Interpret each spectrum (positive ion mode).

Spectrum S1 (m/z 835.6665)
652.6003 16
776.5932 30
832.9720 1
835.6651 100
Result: Probably SM 42:2;O2, C47H93N2O6P, as [M+Na]+. Estimated probability 0.82. Observed at 8.0 min.
Peak assignments: 776.5932 C44H84NNaO6P+ (loss of C3H9N); 835.6651 C47H93N2NaO6P+ precursor

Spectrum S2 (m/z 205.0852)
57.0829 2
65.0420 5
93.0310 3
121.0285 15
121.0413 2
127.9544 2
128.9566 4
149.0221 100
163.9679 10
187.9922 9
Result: Likely Monobutyl phthalate, CCCCOC(=O)c1ccccc1C(=O)O or a close isomer (C12H14O4, [M+H-H2O]+). Likely class: Benzene and substituted derivatives. Estimated probability 0.82. Observed at 8.1 min.
Chance of each structure for C12H14O4 [M+H-H2O]+: Monobutyl phthalate, CCCCOC(=O)c1ccccc1C(=O)O 39%; none of these 61%
Peak assignments: 121.0285 C7H5O2+ (loss of C5H8O); 149.0221 C8H5O3+ (loss of C4H8)

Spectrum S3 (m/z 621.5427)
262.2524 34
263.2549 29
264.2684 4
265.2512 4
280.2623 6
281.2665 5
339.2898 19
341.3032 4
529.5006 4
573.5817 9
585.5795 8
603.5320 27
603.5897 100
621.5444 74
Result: Tentative composition C39H73O5+. Much of the strong signal is not assigned to this ion. Observed at 8.1 min.

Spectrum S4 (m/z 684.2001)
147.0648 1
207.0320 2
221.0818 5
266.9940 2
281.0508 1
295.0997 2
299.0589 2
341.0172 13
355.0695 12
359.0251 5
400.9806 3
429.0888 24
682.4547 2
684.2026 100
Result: Reads as siloxane background ion. Estimated probability 0.95. Observed at 8.1 min.

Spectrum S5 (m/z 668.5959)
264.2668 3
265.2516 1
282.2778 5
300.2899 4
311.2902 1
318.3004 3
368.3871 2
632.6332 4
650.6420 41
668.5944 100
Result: The ion is C42H79NNaO3+. This ion alone may not settle the call. Observed at 8.1 min.

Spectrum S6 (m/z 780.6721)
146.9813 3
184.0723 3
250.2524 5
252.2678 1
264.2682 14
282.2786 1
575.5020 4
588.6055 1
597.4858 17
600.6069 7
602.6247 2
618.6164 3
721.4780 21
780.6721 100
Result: Tentative composition C47H90NO7+. Observed at 8.2 min.

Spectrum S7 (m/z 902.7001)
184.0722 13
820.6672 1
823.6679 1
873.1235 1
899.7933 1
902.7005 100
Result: C54H97NO7P+; most likely C54H96NO7P as [M+H]+. No structure assigned. A better scan would help confirm this. Estimated probability 0.74. Observed at 8.2 min.
Peak assignments: 184.0722 C5H15NO4P+; 823.6679 C53H92O4P+ (loss of CH5NO3); 902.7005 C54H97NO7P+ precursor

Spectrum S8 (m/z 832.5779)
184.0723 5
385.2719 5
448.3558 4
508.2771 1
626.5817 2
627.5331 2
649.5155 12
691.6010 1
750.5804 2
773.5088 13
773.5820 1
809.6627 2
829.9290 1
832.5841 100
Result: C46H84NNaO8P+; most likely C46H84NO8P as [M+Na]+. No structure assigned. Likely class: Glycerophospholipids. A better scan would help confirm this. Estimated probability 0.73. Observed at 8.3 min.
Peak assignments: 508.2771 C25H44NNaO6P+; 773.5088 C43H75NaO8P+ (loss of C3H9N); 773.5820 C45H83NaO6P+ (loss of CHNO2); 832.5841 C46H84NNaO8P+ precursor

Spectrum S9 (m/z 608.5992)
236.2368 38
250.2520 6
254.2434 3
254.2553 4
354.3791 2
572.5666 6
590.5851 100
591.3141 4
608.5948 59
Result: Tentatively the lipid Cer 39:1;O2 (C39H77NO3, [M+H]+). Estimated probability 0.62. Observed at 8.3 min.
Peak assignments: 236.2368 C16H30N+; 250.2520 C17H32N+; 590.5851 C39H76NO2+ (loss of H2O); 608.5948 C39H78NO3+ precursor

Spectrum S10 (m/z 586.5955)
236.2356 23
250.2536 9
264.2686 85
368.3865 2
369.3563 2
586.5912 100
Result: Tentative composition C40H76NO+. A better scan would help confirm this. Estimated probability 0.69. Observed at 8.5 min.
Peak assignments: 236.2356 C16H30N+; 250.2536 C17H32N+; 264.2686 C18H34N+; 586.5912 C40H76NO+ precursor

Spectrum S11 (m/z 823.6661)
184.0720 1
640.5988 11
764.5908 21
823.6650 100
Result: C46H93N2NaO6P+; most likely C46H93N2O6P as [M+Na]+. No structure assigned. Estimated probability 0.87. Observed at 8.5 min.
Peak assignments: 764.5908 C43H84NNaO6P+ (loss of C3H9N); 823.6650 C46H93N2NaO6P+ precursor

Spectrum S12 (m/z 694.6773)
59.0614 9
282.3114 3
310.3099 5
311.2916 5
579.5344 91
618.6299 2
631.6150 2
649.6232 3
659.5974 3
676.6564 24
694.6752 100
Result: Reads as inorganic or metal-containing ion. Estimated probability 0.80. Observed at 8.6 min.

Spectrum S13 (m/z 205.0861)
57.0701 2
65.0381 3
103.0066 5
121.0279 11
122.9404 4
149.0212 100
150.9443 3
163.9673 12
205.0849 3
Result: The ion is C12H13O3+. Much of the strong signal is not assigned to this ion. Observed at 8.7 min.

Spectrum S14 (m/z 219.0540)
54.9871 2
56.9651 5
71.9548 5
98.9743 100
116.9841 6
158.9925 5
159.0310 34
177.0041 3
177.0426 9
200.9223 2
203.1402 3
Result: Reads as metal adduct ion. Estimated probability 0.60. Observed at 8.7 min.

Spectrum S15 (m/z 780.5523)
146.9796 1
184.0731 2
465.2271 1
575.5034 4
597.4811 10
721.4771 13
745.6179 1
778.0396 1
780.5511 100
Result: C42H80NNaO8P+; most likely C42H80NO8P as [M+Na]+. No structure assigned. Likely class: Glycerophospholipids. A better scan would help confirm this. Estimated probability 0.70. Observed at 8.7 min.
Peak assignments: 575.5034 C37H67O4+; 721.4771 C39H71NaO8P+ (loss of C3H9N); 780.5511 C42H80NNaO8P+ precursor

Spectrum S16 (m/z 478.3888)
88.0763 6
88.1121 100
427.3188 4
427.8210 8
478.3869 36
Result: Tentative composition C29H52NO4+. Estimated probability 0.87. Observed at 8.7 min.
Peak assignments: 88.0763 C4H10NO+; 88.1121 C5H14N+; 478.3869 C29H52NO4+ precursor

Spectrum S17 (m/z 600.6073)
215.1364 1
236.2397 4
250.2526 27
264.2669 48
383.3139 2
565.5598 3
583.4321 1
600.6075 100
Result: Tentative composition C41H78NO+. This ion alone may not settle the call. Estimated probability 0.51. Observed at 8.7 min.
Peak assignments: 250.2526 C17H32N+; 264.2669 C18H34N+; 600.6075 C41H78NO+ precursor

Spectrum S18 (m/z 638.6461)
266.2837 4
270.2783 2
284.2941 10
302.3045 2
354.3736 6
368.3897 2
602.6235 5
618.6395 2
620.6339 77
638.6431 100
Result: Probably Cer 41:0;O2, C41H83NO3, as [M+H]+. Estimated probability 0.82. Observed at 8.9 min.
Peak assignments: 266.2837 C18H36N+; 284.2941 C18H38NO+; 354.3736 C23H48NO+; 602.6235 C41H80NO+ (loss of 2 H2O); 620.6339 C41H82NO2+ (loss of H2O); 638.6431 C41H84NO3+ precursor

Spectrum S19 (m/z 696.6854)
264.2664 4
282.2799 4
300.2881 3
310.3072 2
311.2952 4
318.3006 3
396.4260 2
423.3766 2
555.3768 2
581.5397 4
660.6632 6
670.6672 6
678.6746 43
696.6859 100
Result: Tentatively the lipid Cer 44:0;O3 (C44H89NO4, [M+H]+). Estimated probability 0.62. Observed at 9.1 min.
Peak assignments: 264.2664 C18H34N+; 282.2799 C18H36NO+; 300.2881 C18H38NO2+; 311.2952 C20H39O2+; 318.3006 C18H40NO3+; 660.6632 C44H86NO2+ (loss of 2 H2O); 670.6672 C42H88NO4+ (loss of C2H2); 678.6746 C44H88NO3+ (loss of H2O); 696.6859 C44H90NO4+ precursor

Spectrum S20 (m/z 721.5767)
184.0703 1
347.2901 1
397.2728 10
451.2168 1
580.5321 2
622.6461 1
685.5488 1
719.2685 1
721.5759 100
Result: [M+Na]+ of C45H78O5; a weak lead is CCCCCCCCCC=CCCCCCCCCCC(=O)OC1CCC2(C)C(CCC3C2CC(O)C2(C)C(C(C)CCC(=O)O)CCC32)C1 or something close to it. Estimated probability 0.65. Observed at 9.1 min.
Chance of each structure for C45H78O5 [M+Na]+: CCCCCCCCCC=CCCCCCCCCCC(=O)OC1CCC2(C)C(CCC3C2CC(O)C2(C)C(C(C)CCC(=O)O)CCC32)C1 65%; none of these 35%
Peak assignments: 347.2901 C21H40NaO2+; 397.2728 C26H37O3+; 721.5759 C45H78NaO5+ precursor

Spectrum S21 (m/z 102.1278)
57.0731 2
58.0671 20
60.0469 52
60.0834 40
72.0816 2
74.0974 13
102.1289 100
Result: Tentative composition C6H16N+. Observed at 9.1 min.

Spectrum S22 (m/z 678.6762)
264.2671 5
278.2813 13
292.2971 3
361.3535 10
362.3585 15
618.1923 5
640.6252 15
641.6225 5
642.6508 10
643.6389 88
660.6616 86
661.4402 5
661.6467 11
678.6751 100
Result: Tentatively the lipid Cer 44:1;O2 (C44H87NO3, [M+H]+). Estimated probability 0.62. Observed at 9.2 min.
Peak assignments: 264.2671 C18H34N+; 642.6508 C44H84NO+ (loss of 2 H2O); 643.6389 C44H83O2+ (loss of H2O + NH3); 660.6616 C44H86NO2+ (loss of H2O); 661.6467 C44H85O3+ (loss of NH3); 678.6751 C44H88NO3+ precursor

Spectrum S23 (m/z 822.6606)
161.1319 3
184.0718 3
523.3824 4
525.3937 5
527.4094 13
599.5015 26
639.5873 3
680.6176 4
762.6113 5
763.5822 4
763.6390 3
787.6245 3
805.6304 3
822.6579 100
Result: C52H88NO6+; most likely C52H84O6 as [M+NH4]+. No structure assigned. Likely class: Glycerolipids. Estimated probability 0.84. Observed at 9.2 min.
Peak assignments: 161.1319 C12H17+; 184.0718 C9H12O4+•; 523.3824 C30H53NO6+•; 525.3937 C34H53O4+; 527.4094 C34H55O4+; 599.5015 C39H67O4+; 680.6176 C42H82NO5+; 762.6113 C50H82O5+•; 763.5822 C49H79O6+ (loss of C3H9N); 787.6245 C52H83O5+ (loss of H2O + NH3); 805.6304 C52H85O6+ (loss of NH3); 822.6579 C52H88NO6+ precursor

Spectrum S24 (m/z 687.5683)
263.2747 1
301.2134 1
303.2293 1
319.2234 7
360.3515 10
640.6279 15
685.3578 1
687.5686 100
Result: Tentative composition C45H76NaO3+. Observed at 9.2 min.

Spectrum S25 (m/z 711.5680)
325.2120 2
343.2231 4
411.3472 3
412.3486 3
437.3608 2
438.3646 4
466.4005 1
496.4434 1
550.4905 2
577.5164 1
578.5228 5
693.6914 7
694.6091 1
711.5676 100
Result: Tentative composition C47H76NaO3+. This ion alone may not settle the call. Observed at 9.2 min.

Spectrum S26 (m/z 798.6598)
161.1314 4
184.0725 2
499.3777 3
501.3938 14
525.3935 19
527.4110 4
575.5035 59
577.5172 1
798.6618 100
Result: Tentative composition C50H88NO6+. Observed at 9.4 min.
Peak assignments: 161.1314 C12H17+; 499.3777 C32H51O4+; 501.3938 C32H53O4+; 525.3935 C34H53O4+; 527.4110 C34H55O4+; 575.5035 C37H67O4+; 798.6618 C50H88NO6+ precursor

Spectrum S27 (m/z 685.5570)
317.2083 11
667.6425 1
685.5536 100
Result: C45H74NaO3+; most likely C45H74O3 as [M+Na]+. No structure assigned. This ion alone may not settle the call. Estimated probability 0.71. Observed at 9.4 min.

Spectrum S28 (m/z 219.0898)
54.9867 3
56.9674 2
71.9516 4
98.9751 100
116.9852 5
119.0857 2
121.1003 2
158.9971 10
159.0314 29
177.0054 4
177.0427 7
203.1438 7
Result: Reads as metal adduct ion. Estimated probability 0.71. Observed at 9.5 min.

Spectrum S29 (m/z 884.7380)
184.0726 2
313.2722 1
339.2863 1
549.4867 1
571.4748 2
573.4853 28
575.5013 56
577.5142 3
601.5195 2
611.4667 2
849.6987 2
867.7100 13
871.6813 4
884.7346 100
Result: Tentative composition C55H98NO7+. Observed at 9.6 min.
Peak assignments: 573.4853 C37H65O4+; 575.5013 C37H67O4+; 577.5142 C37H69O4+; 611.4667 C39H63O5+; 867.7100 C55H95O7+ (loss of NH3); 884.7346 C55H98NO7+ precursor

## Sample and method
Organism or sample type: Homo sapiens
Preparation in this study: Serum lipid extraction.
Clinical group: benign multiple sclerosis
Method: LC-QTOF positive mode
Material: serum
Dataset: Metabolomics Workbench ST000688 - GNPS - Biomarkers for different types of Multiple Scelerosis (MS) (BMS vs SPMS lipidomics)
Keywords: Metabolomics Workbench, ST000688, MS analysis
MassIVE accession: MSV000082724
